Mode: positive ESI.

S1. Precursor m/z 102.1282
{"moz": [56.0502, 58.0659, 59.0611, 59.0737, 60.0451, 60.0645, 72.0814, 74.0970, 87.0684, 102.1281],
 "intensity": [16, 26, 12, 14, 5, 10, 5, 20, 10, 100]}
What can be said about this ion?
Tentatively Triethylamine, CCN(CC)CC (C6H15N, [M+H]+). Likely class: Organonitrogen compounds. Retention 617 s.
Candidates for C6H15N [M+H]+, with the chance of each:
Triethylamine, CCN(CC)CC 0.58
N,N-dimethylbutylamine, CCCCN(C)C 0.04
hexylamine, CCCCCCN 0.03
not listed 0.35
Peak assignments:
m/z 58.0659 C3H8N+ (loss of C3H8)
m/z 72.0814 C4H10N+ (loss of C2H6)
m/z 74.0970 C4H12N+ (loss of C2H4)
m/z 102.1281 C6H16N+ precursor

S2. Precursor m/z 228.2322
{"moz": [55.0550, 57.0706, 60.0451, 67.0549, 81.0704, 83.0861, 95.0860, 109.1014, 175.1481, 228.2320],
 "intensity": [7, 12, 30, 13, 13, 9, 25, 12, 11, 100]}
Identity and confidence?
Likely formula C14H29NO ([M+H]+, ion C14H30NO+). Retention 620 s.
Candidates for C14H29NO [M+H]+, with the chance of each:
Tetradecanamide, CCCCCCCCCCCCCC(N)=O 0.15
N-dodecylacetamide, CCCCCCCCCCCCNC(C)=O 0.07
not listed 0.78
Peak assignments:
m/z 55.0550 C4H7+ (loss of C10H23NO)
m/z 57.0706 C4H9+ (loss of C10H21NO)
m/z 60.0451 C2H6NO+ (loss of C12H24)
m/z 67.0549 C5H7+ (loss of C9H23NO)
m/z 81.0704 C6H9+ (loss of C8H21NO)
m/z 83.0861 C6H11+ (loss of C8H19NO)
m/z 95.0860 C7H11+ (loss of C7H19NO)
m/z 109.1014 C8H13+ (loss of C6H17NO)
m/z 228.2320 C14H30NO+ precursor

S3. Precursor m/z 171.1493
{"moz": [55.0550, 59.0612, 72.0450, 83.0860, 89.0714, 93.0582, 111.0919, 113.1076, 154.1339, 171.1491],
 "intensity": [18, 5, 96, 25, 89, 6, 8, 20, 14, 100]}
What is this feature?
Tentatively 3-Cyclohexyl-1,1-dimethylurea, CN(C)C(=O)NC1CCCCC1 (C9H18N2O, [M+H]+). Retention 617 s.
Candidates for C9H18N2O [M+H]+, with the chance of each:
3-Cyclohexyl-1,1-dimethylurea, CN(C)C(=O)NC1CCCCC1 0.66
not listed 0.34
Peak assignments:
m/z 55.0550 C4H7+ (loss of C5H12N2O)
m/z 59.0612 C2H7N2+ (loss of C7H12O)
m/z 72.0450 C3H6NO+ (loss of C6H13N)
m/z 83.0860 C6H11+ (loss of C3H8N2O)
m/z 89.0714 C3H9N2O+ (loss of C6H10)
m/z 111.0919 C6H11N2+ (loss of C3H8O)
m/z 113.1076 C6H13N2+ (loss of C3H6O)
m/z 171.1491 C9H19N2O+ precursor

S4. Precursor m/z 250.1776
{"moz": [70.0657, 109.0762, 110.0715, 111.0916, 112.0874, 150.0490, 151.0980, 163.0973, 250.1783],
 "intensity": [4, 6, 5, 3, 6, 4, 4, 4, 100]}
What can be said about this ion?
Best ion formula, uncertain: C11H20N7+. Retention 613 s.
Candidates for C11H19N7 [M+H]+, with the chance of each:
CCCNC(Cc1ncnn1CC)c1cn[nH]n1 0.16
CCCNCc1cn(Cc2ncnn2CC)nn1 0.04
not listed 0.80
Peak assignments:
m/z 70.0657 C4H8N+ (loss of C7H12N6)
m/z 109.0762 C6H9N2+ (loss of C5H11N5)
m/z 110.0715 C5H8N3+ (loss of C6H12N4)
m/z 111.0916 C6H11N2+ (loss of C5H9N5)
m/z 112.0874 C5H10N3+ (loss of C6H10N4)
m/z 151.0980 C7H11N4+ (loss of C4H9N3)
m/z 250.1783 C11H20N7+ precursor

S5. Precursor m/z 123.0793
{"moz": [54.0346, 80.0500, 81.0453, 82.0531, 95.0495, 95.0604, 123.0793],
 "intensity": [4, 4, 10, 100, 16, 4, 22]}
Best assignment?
Neutral losses: C2H4 to 95.0495. Low-mass fragments fit 95.0495 C6H7O+, 81.0453 C4H5N2+. Retention 623 s.

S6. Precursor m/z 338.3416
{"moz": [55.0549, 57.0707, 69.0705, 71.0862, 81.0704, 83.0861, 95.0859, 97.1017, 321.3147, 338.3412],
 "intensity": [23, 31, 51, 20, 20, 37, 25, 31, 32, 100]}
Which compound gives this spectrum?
Likely formula C22H43NO ([M+H]+, ion C22H44NO+). Likely class: Fatty Acyls. Retention 620 s.
Peak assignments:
m/z 55.0549 C4H7+
m/z 57.0707 C4H9+
m/z 69.0705 C5H9+
m/z 71.0862 C5H11+
m/z 81.0704 C6H9+
m/z 83.0861 C6H11+
m/z 95.0859 C7H11+
m/z 97.1017 C7H13+
m/z 321.3147 C22H41O+ (loss of NH3)
m/z 338.3412 C22H44NO+ precursor

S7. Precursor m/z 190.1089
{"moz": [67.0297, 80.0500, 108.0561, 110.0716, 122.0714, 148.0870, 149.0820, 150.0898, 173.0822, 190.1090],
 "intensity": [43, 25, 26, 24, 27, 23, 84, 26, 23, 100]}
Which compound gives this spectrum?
Composition C9H12N5+; not identified further. This scan alone may not settle the call. Retention 618 s.
Peak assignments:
m/z 67.0297 C3H3N2+ (loss of C6H9N3)
m/z 80.0500 C5H6N+ (loss of C4H6N4)
m/z 108.0561 C5H6N3+ (loss of C4H6N2)
m/z 110.0716 C5H8N3+ (loss of C4H4N2)
m/z 122.0714 C6H8N3+ (loss of C3H4N2)
m/z 148.0870 C8H10N3+ (loss of CH2N2)
m/z 149.0820 C7H9N4+ (loss of C2H3N)
m/z 150.0898 C7H10N4+•
m/z 173.0822 C9H9N4+ (loss of NH3)
m/z 190.1090 C9H12N5+ precursor

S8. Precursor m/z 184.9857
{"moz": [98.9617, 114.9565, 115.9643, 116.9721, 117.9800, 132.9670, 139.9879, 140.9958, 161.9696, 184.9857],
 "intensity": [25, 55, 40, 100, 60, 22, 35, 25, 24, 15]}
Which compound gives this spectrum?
Likely inorganic or metal-containing ion. Retention 612 s.

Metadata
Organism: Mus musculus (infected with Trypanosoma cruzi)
Instrument: Q Exactive
Latitude and longitude as deposited: 35.19 N, 97.44 W
Treatment: benznidazole
Extract: methanol (100%)
Health: acute Chagas disease
Material: blood plasma
Method: polar C18, positive mode, Q Exactive
Title: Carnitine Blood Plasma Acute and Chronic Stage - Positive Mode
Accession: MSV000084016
